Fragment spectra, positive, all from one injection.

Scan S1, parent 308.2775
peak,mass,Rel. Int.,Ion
1,85.1007,175,C6H13+
2,89.0592,851,
3,98.9835,73,
4,107.0696,64,C4H11O3+
5,133.0850,175,
6,151.0956,999,C6H15O4+
7,291.2512,64,C16H35O4+
ID: Tentatively 2-[2-(2-decoxyethoxy)ethoxy]ethanol, CCCCCCCCCCOCCOCCOCCO or a related isomer (C16H34O4, [M+NH4]+). Class: Organooxygen compounds. It comes off at 10.2 min.
Chance of each structure for C16H34O4 [M+NH4]+: 2-[2-(2-decoxyethoxy)ethoxy]ethanol, CCCCCCCCCCOCCOCCOCCO, p=56%; 2-[2-[2-(8-methylnonoxy)ethoxy]ethoxy]ethanol, CC(C)CCCCCCCOCCOCCOCCO, p=11%; not listed, p=33%

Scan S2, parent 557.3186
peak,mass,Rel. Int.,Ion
1,106.0644,176,C7H8N+
2,127.1109,67,C8H15O+
3,132.0435,523,C8H6NO+
4,150.0540,854,C8H8NO2+
5,160.1110,51,C11H14N+
6,204.1004,22,
7,269.0903,105,C15H13N2O3+
8,297.1580,24,
9,305.1107,24,
10,323.1363,25,
11,341.1474,999,C19H21N2O4+
12,373.1988,24,
13,413.2046,393,C23H29N2O5+
14,485.2616,44,C27H37N2O6+
ID: C31H45N2O7+; most likely C31H44N2O7 as [M+H]+. No structure assigned. Class: Benzene and substituted derivatives. It comes off at 10.2 min.

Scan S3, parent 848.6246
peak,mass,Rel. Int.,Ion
1,81.0696,27,
2,87.0436,51,C4H7O2+
3,97.0642,60,C6H9O+
4,99.0798,99,C6H11O+
5,101.0955,78,C6H13O+
6,115.0746,310,C6H11O2+
7,117.0902,999,C6H13O2+
8,157.1213,55,C9H17O2+
9,159.1371,29,
10,175.1317,418,C9H19O3+
11,233.1735,155,C12H25O4+
12,291.2148,38,
13,447.3449,28,
ID: [M+NH4]+ of C42H86O15, probably CC(O)COC(C)COC(C)COC(C)COC(C)COC(C)COC(C)COC(C)COC(C)COC(C)COC(C)COC(C)COC(C)COC(C)CO. Class: Organooxygen compounds. It comes off at 10.2 min.
Chance of each structure for C42H86O15 [M+NH4]+: CC(O)COC(C)COC(C)COC(C)COC(C)COC(C)COC(C)COC(C)COC(C)COC(C)COC(C)COC(C)COC(C)COC(C)CO, p=78%; not listed, p=22%

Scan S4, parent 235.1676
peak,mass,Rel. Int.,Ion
1,79.0539,6,
2,81.0694,20,C6H9+
3,93.0692,12,C7H9+
4,95.0485,5,
5,95.0848,31,C7H11+
6,105.0691,12,C8H9+
7,107.0848,42,C8H11+
8,109.0641,9,C7H9O+
9,109.1004,23,C8H13+
10,119.0846,16,C9H11+
11,121.1003,20,C9H13+
12,123.0431,12,C7H7O2+
13,123.0795,12,C8H11O+
14,123.1159,9,C9H15+
15,133.1001,16,C10H13+
16,135.0794,5,
17,135.1158,12,C10H15+
18,143.0845,7,
19,147.1157,14,C11H15+
20,149.0949,9,C10H13O+
21,149.1313,5,
22,157.1001,16,C12H13+
23,159.1158,19,C12H15+
24,161.0950,16,C11H13O+
25,161.1314,17,C12H17+
26,175.1107,10,C12H15O+
27,175.1469,11,C13H19+
28,179.1053,221,C11H15O2+
29,189.1624,27,C14H21+
30,199.1467,47,C15H19+
31,217.1573,126,C15H21O+
32,217.1932,13,
33,235.1676,999,precursor
ID: [M+H]+ of C15H22O2, probably Valerenic acid, CC(=CC1CCC(C)C2CCC(C)=C12)C(=O)O. It comes off at 10.2 min.
Chance of each structure for C15H22O2 [M+H]+: Valerenic acid, CC(=CC1CCC(C)C2CCC(C)=C12)C(=O)O, p=78%; not listed, p=22%

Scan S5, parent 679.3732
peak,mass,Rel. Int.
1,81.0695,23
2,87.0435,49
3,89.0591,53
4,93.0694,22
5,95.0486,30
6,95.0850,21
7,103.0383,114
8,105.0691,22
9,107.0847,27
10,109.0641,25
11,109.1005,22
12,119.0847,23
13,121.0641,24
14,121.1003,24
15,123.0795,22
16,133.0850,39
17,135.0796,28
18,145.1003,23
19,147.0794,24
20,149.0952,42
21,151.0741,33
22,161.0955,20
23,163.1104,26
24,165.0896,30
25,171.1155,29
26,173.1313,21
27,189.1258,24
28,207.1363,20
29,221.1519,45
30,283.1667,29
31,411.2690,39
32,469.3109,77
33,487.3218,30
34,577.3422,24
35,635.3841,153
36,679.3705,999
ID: Mass differences fit CO2 to 635.3841. Small ions: 173.1313 C13H17+, 171.1155 C13H15+, 163.1104 C11H15O+, 149.0952 C10H13O+, 145.1003 C11H13+, 135.0796 C9H11O+, 133.0850 C6H13O3+, 123.0795 C8H11O+, 121.1003 C9H13+, 121.0641 C8H9O+, 119.0847 C9H11+, 109.1005 C8H13+, 109.0641 C7H9O+, 107.0847 C8H11+, 105.0691 C8H9+, 103.0383 C4H7O3+, 95.0850 C7H11+, 95.0486 C6H7O+, 93.0694 C7H9+, 89.0591 C4H9O2+, 87.0435 C4H7O2+, 81.0695 C6H9+. It comes off at 10.2 min.

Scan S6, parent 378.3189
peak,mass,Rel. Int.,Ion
1,81.0695,135,C6H9+
2,83.0852,66,C6H11+
3,93.0692,36,
4,95.0849,106,C7H11+
5,97.1007,43,C7H13+
6,99.0799,69,C6H11O+
7,105.0692,27,
8,107.0848,52,C8H11+
9,109.1004,105,C8H13+
10,111.1160,36,
11,114.0906,41,C6H12NO+
12,119.0847,54,C9H11+
13,121.1005,42,C9H13+
14,123.1158,48,C9H15+
15,133.1005,47,C10H13+
16,135.1159,43,C10H15+
17,145.1213,999,C8H17O2+
18,146.9808,35,
19,147.1160,38,
20,149.0224,80,
21,149.1315,27,
22,150.0257,43,
23,157.1213,219,C9H17O2+
24,161.1312,29,
25,187.1318,31,
26,232.0750,47,
27,245.2247,72,C18H29+
28,257.1725,33,
29,263.2358,77,C18H31O+
30,273.2046,47,
31,277.1158,27,
32,278.1197,52,
33,280.2617,84,C18H34NO+
34,322.1442,27,
35,337.1756,30,
36,360.2511,39,
ID: Best ion formula, uncertain: C20H44NO5+. This ion alone may not settle the call. It comes off at 10.2 min.

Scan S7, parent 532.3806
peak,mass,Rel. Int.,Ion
1,87.0435,112,C4H7O2+
2,89.0591,999,
3,93.0693,48,C7H9+
4,119.0847,22,
5,121.0639,436,C8H9O+
6,131.0694,34,
7,133.0850,759,
8,135.0794,28,
9,147.0794,150,C10H11O+
10,149.0952,49,C10H13O+
11,163.1107,33,
12,165.0899,319,C10H13O2+
13,167.1054,28,
14,177.1111,227,
15,191.1053,40,C12H15O2+
16,209.1158,147,C12H17O3+
17,211.1316,26,
18,221.1366,40,
19,233.1884,335,C16H25O+ from *CCOc1ccc(C(C)(C)CC(C)(C)C)cc1
20,259.2037,27,
21,277.2143,468,C18H29O2+ from *CCOCCOc1ccc(C(C)(C)CC(C)(C)C)cc1
22,315.1781,57,C16H27O6+
23,321.2402,114,
24,359.2043,40,C18H31O7+
25,403.2299,330,C20H35O8+ from *c1ccc(OCCOCCOCCOCCOCCOCCOCCO)cc1
26,515.3541,331,C28H51O8+
27,532.3830,93,precursor
ID: [M+NH4]+ of C28H50O8, probably CC(C)(C)CC(C)(C)c1ccc(OCCOCCOCCOCCOCCOCCOCCO)cc1. Class: Benzene and substituted derivatives. It comes off at 10.2 min.
Chance of each structure for C28H50O8 [M+NH4]+: CC(C)(C)CC(C)(C)c1ccc(OCCOCCOCCOCCOCCOCCOCCO)cc1, p=74%; not listed, p=26%

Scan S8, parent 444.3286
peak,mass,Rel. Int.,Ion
1,83.0852,21,
2,87.0435,34,
3,89.0591,739,
4,93.0693,73,C7H9+
5,101.0954,24,
6,121.0639,680,C8H9O+
7,133.0850,522,
8,147.0794,108,C10H11O+
9,149.0951,22,
10,165.0899,451,C10H13O2+
11,177.1112,96,
12,199.0716,77,
13,209.1158,186,C12H17O3+
14,227.1261,47,C12H19O4+
15,233.1885,174,C16H25O+ from *CCOc1ccc(C(C)(C)CC(C)(C)C)cc1
16,271.1520,33,
17,277.2143,190,
18,299.1597,55,
19,315.1781,999,C16H27O6+ from *c1ccc(OCCOCCOCCOCCOCCO)cc1
20,321.2402,25,
21,399.2477,33,
22,427.3023,264,C24H43O6+
ID: [M+NH4]+ of C24H42O6, probably CC(C)(C)CC(C)(C)c1ccc(OCCOCCOCCOCCOCCO)cc1. Class: Benzene and substituted derivatives. It comes off at 10.3 min.
Chance of each structure for C24H42O6 [M+NH4]+: CC(C)(C)CC(C)(C)c1ccc(OCCOCCOCCOCCOCCO)cc1, p=76%; not listed, p=24%

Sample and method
Source given for the study: environmental samples
Mass spectrometer: Q Exactive
Study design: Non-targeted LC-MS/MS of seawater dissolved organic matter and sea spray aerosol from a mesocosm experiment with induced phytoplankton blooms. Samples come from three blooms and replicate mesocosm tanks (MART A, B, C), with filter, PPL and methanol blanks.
Setting: BEAST 2018 mesocosm experiment
Bloom: 2
Time: time point B
Material: sea spray aerosol
Dataset: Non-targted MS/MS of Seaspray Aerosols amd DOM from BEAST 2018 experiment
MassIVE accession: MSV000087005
